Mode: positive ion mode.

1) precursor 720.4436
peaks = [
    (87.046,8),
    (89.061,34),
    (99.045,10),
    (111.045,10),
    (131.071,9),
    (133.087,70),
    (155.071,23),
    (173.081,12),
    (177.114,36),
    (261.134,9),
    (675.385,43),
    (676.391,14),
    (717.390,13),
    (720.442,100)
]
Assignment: Mass differences fit C2H7N to 675.385. Low-mass fragments fit 89.061 C4H9O2+. Formula: undetermined. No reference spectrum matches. Eluted at 206 s.

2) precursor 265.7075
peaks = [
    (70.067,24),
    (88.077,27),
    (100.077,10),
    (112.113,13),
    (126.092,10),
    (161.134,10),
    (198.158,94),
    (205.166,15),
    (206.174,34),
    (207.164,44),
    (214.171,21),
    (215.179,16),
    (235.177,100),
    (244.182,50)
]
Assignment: Formula: undetermined. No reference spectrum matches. Eluted at 196 s.

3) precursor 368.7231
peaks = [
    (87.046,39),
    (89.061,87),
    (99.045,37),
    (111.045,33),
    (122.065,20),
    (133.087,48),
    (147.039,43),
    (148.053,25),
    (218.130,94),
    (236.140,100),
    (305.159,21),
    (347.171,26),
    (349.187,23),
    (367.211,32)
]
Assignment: Low-mass fragments fit 89.061 C4H9O2+, 87.046 C4H7O2+. Formula: undetermined. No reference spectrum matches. Eluted at 211 s.

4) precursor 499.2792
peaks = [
    (87.044,50,"C4H7O2+"),
    (89.061,79,"C4H9O2+"),
    (99.045,50,"C5H7O2+"),
    (111.045,52,"C6H7O2+"),
    (125.059,33,"C7H9O2+"),
    (129.055,19,"C6H9O3+"),
    (133.087,100,"C6H13O3+"),
    (137.061,20,"C8H9O2+"),
    (155.072,61,"C8H11O3+"),
    (175.098,27,"C8H15O4+"),
    (177.112,17,"C8H17O4+"),
    (257.138,28,"C13H21O5+"),
    (267.159,57,"C15H23O4+"),
    (497.263,32)
]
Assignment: Likely formula C22H42O12 ([M+H]+, ion C22H43O12+). Confidence 0.87. Eluted at 183 s.
Candidates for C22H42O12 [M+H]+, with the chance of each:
- 43% OCCOCCOCCOCCOC1COC2C(OCCOCCOCCOCCO)COC12
- 11% O=C(CCCCC(=O)OCCOCCOCCOCCO)OCCOCCOCCOCCO
- 46% not listed

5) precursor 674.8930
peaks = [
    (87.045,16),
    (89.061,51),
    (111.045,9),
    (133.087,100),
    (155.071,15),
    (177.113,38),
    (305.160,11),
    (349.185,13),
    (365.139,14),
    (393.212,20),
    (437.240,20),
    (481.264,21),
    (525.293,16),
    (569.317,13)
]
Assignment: Low-mass fragments fit 89.061 C4H9O2+, 87.045 C4H7O2+. Formula: undetermined. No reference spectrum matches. Eluted at 236 s.

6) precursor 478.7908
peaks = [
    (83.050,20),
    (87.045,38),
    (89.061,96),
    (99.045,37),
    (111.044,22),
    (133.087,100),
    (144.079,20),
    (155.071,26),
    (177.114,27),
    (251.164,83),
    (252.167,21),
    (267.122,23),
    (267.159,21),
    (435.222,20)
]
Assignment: Low-mass fragments fit 89.061 C4H9O2+, 87.045 C4H7O2+. Formula: undetermined. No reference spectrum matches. Eluted at 228 s.

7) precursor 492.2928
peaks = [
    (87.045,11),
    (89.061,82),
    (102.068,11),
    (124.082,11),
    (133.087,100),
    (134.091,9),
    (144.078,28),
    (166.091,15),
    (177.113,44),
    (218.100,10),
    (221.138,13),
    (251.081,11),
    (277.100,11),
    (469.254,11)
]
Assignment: Low-mass fragments fit 89.061 C4H9O2+, 87.045 C4H7O2+. Formula: undetermined. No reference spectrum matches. Eluted at 231 s.

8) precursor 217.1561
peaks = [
    (81.072,14,"C6H9+"),
    (85.030,77,"C4H5O2+"),
    (95.050,9,"C6H7O+"),
    (102.094,11),
    (103.041,11,"C4H7O3+"),
    (105.034,12,"C7H5O+"),
    (109.066,11,"C7H9O+"),
    (114.129,12,"C7H16N+"),
    (142.124,14,"C8H16NO+ (loss of C2H5NO2)"),
    (144.104,15,"C7H14NO2+ (loss of C3H7NO)"),
    (157.124,13,"C9H17O2+ (loss of CH4N2O)"),
    (162.113,100,"C7H16NO3+ (loss of C3H5N)"),
    (197.015,12),
    (215.025,9)
]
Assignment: Best ion formula, uncertain: C10H21N2O3+. This scan alone may not settle the call. Confidence 0.78. Eluted at 200 s.

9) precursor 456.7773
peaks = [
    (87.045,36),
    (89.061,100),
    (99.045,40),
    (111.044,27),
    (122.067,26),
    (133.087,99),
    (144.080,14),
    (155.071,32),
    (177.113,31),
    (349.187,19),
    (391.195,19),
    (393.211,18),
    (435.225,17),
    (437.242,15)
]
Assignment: Low-mass fragments fit 89.061 C4H9O2+, 87.045 C4H7O2+. Formula: undetermined. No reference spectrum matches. Eluted at 225 s.

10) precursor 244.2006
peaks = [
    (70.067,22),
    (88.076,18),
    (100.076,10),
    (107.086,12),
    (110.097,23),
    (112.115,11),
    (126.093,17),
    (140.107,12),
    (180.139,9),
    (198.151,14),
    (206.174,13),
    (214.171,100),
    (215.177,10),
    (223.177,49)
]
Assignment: Low-mass fragments fit 110.097 C7H12N+, 88.076 C4H10NO+. Formula: undetermined. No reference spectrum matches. Eluted at 194 s.

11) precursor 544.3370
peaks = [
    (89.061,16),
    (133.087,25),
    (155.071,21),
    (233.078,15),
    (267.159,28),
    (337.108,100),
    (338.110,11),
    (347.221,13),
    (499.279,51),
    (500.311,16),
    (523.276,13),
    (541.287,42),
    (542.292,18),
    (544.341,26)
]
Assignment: Best ion formula, uncertain: C24H50NO12+. This ion alone may not settle the call. Some main peaks are unassigned, so the spectrum may be mixed. Eluted at 184 s.

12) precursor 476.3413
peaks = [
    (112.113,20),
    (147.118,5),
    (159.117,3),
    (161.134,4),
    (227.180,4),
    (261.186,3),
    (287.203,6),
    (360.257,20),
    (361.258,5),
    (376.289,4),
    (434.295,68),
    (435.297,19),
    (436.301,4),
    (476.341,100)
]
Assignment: Mass differences fit C3H6 to 434.295. Ranked ion formulas (unconfirmed): C28H46NO5+, score 0.50. If C28H46NO5+: assigned ions: 434.295 C25H40NO5+, 376.289 C23H38NO3+, 360.257 C22H34NO3+, 287.203 C19H27O2+, 261.186 C17H25O2+, 227.180 C17H23+, 161.134 C12H17+, 159.117 C12H15+, 147.118 C11H15+, 112.113 C7H14N+. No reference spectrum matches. Eluted at 239 s.

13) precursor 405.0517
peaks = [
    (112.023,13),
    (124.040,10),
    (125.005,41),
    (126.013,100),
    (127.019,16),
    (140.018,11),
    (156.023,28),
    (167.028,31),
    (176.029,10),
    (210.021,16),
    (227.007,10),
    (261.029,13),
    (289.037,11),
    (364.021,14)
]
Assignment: Ranked ion formulas (unconfirmed): C16H13N4O7S+, score 0.12. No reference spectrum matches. Eluted at 167 s.

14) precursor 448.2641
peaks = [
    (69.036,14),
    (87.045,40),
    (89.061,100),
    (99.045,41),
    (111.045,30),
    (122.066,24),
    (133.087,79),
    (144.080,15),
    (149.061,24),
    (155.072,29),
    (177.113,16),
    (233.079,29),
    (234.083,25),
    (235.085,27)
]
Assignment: Low-mass fragments fit 89.061 C4H9O2+, 87.045 C4H7O2+. Formula: undetermined. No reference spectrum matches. Eluted at 224 s.

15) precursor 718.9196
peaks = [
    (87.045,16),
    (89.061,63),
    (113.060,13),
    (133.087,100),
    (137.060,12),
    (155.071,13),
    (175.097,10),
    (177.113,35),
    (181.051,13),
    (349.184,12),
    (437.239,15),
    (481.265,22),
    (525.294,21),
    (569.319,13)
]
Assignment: Low-mass fragments fit 89.061 C4H9O2+, 87.045 C4H7O2+. Formula: undetermined. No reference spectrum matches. Eluted at 240 s.

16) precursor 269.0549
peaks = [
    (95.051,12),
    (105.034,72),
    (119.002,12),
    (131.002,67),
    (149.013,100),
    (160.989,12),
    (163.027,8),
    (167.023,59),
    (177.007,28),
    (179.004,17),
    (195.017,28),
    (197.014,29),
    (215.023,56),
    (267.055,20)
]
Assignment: Mass differences fit 3 H2O to 215.023. Low-mass fragments fit 95.051 C6H7O+. Formula: undetermined. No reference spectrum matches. Eluted at 113 s.

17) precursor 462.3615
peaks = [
    (112.113,16,"C7H14N+"),
    (135.118,3,"C10H15+"),
    (147.118,5,"C11H15+"),
    (161.133,8,"C12H17+"),
    (229.197,3,"C17H25+"),
    (233.080,6,"C13H13O4+"),
    (249.148,3,"C15H21O3+"),
    (273.222,3,"C19H29O+"),
    (346.275,14,"C22H36NO2+"),
    (347.279,4),
    (362.307,3,"C23H40NO2+"),
    (420.314,55,"C25H42NO4+ (loss of C3H6)"),
    (421.317,16),
    (462.362,100,"precursor")
]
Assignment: Best ion formula, uncertain: C28H48NO4+. Confidence 0.56. Eluted at 241 s.
Candidates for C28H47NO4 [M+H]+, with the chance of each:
- 15% CON(C(=O)CCC(C)C1CCC2C3CC=C4CC(O)CCC4(C)C3CCC12C)C(C)CO
- 4% CON(CC(C)O)C(=O)CCC(C)C1CCC2C3CC=C4CC(O)CCC4(C)C3CCC12C
- 81% not listed

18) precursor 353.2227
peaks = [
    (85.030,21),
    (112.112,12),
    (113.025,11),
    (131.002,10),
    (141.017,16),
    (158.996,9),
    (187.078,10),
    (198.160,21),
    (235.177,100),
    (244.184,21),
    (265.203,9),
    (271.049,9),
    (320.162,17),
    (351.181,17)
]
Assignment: Low-mass fragments fit 113.025 C5H5O3+, 112.112 C7H14N+, 85.030 C4H5O2+. Formula: undetermined. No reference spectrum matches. Eluted at 187 s.

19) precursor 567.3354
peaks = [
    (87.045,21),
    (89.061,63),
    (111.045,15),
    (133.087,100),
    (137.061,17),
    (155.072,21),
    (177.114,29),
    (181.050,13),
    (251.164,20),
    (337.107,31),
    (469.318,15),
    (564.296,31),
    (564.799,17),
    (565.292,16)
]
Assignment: Low-mass fragments fit 89.061 C4H9O2+, 87.045 C4H7O2+. Ranked ion formulas (unconfirmed): C34H47O7+, score 0.19. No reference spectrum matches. Eluted at 227 s.

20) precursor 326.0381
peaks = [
    (232.028,22,"C9H6N5OS+ (loss of C2H6O2S)"),
    (233.037,100),
    (234.042,21),
    (246.046,69,"C10H8N5OS+ (loss of CH4O2S)"),
    (260.025,37),
    (261.032,53),
    (262.035,16),
    (264.000,27,"C9H6N5OS2+ (piece *c1sc2nc3nc(N)[nH]c(=O)c3nc2c1SC)"),
    (265.005,18),
    (279.997,100,"C9H6N5O2S2+ (loss of C2H6O)"),
    (280.998,19),
    (295.020,50),
    (308.029,61,"C11H10N5O2S2+ (loss of H2O)"),
    (326.039,37,"precursor")
]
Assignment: Likely Urothion, CSc1c(C(O)CO)sc2nc3nc(N)[nH]c(=O)c3nc12 (C11H11N5O3S2, [M+H]+). Confidence 0.78. Eluted at 85 s.
Candidates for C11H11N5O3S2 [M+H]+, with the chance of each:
- 78% Urothion, CSc1c(C(O)CO)sc2nc3nc(N)[nH]c(=O)c3nc12
- 22% not listed

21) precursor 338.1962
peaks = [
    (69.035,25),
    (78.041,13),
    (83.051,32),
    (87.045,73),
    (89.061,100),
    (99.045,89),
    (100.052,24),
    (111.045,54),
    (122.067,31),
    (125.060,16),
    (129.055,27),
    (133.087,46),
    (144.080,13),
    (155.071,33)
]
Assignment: Low-mass fragments fit 89.061 C4H9O2+, 87.045 C4H7O2+. Ranked ion formulas (unconfirmed): C18H28NO5+, score 0.36. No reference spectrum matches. Eluted at 206 s.

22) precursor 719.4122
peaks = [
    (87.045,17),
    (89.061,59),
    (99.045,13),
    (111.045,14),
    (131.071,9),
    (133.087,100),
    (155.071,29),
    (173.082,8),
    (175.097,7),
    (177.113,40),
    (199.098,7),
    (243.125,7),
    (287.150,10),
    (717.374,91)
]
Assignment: Low-mass fragments fit 89.061 C4H9O2+, 87.045 C4H7O2+. Formula: undetermined. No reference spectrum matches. Eluted at 211 s.

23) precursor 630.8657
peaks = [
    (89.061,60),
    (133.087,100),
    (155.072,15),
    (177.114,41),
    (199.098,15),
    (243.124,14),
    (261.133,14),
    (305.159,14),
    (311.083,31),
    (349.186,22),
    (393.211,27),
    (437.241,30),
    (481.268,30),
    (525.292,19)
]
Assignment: Low-mass fragments fit 89.061 C4H9O2+. Formula: undetermined. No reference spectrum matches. Eluted at 231 s.

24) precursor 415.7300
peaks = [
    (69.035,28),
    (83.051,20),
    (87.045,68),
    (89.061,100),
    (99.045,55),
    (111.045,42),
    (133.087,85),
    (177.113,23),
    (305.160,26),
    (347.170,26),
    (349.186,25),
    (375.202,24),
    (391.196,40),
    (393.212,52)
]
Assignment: Low-mass fragments fit 89.061 C4H9O2+, 87.045 C4H7O2+. Formula: undetermined. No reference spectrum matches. Eluted at 219 s.

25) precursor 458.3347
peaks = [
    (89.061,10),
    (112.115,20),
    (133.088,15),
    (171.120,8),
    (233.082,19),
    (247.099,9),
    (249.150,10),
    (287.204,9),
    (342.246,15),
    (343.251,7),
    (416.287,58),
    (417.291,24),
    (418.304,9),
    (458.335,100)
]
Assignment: Mass differences fit C3H6 to 416.287. Low-mass fragments fit 89.061 C4H9O2+. Formula: undetermined. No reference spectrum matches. Eluted at 253 s.

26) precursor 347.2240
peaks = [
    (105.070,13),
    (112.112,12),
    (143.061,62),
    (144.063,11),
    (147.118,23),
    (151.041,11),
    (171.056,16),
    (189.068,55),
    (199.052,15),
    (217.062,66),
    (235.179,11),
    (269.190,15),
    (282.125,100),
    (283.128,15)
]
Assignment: Low-mass fragments fit 112.112 C7H14N+. Formula: undetermined. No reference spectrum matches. Eluted at 182 s.

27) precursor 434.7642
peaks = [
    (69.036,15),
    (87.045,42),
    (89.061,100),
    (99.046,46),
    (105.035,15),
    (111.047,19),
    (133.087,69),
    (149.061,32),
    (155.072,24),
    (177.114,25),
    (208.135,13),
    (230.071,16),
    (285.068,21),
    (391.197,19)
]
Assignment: Low-mass fragments fit 89.061 C4H9O2+, 87.045 C4H7O2+, 69.036 C4H5O+. Formula: undetermined. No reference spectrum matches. Eluted at 222 s.

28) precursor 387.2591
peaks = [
    (145.103,23,"C11H13+"),
    (157.104,27),
    (159.119,20,"C12H15+"),
    (171.119,24,"C13H15+"),
    (209.134,18,"C16H17+"),
    (223.151,18,"C17H19+"),
    (299.205,100,"C20H27O2+ (loss of C4H8O2)"),
    (300.208,23),
    (301.220,18,"C20H29O2+ (loss of C4H6O2)"),
    (351.237,62,"C24H31O2+ (loss of 2 H2O)"),
    (352.240,18),
    (369.248,84),
    (370.251,20),
    (387.259,86,"precursor")
]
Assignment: Best ion formula, uncertain: C24H35O4+. Confidence 0.76. Eluted at 258 s.

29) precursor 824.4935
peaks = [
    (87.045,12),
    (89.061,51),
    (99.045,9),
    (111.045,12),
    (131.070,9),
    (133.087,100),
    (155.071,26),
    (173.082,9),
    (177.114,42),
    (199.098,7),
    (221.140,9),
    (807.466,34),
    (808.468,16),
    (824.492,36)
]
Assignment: Mass differences fit NH3 to 807.466. Low-mass fragments fit 89.061 C4H9O2+, 87.045 C4H7O2+. Formula: undetermined. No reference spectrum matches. Eluted at 219 s.

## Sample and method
Species: Homo sapiens
MS platform: maXis
Study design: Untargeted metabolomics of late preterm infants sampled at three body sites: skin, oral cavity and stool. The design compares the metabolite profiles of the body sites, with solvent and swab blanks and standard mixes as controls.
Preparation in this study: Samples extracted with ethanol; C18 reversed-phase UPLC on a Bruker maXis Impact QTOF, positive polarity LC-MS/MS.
Method: C18 RP-UPLC maXis Impact positive mode
Clinical group: healthy late preterm infant
Material: feces
Keywords: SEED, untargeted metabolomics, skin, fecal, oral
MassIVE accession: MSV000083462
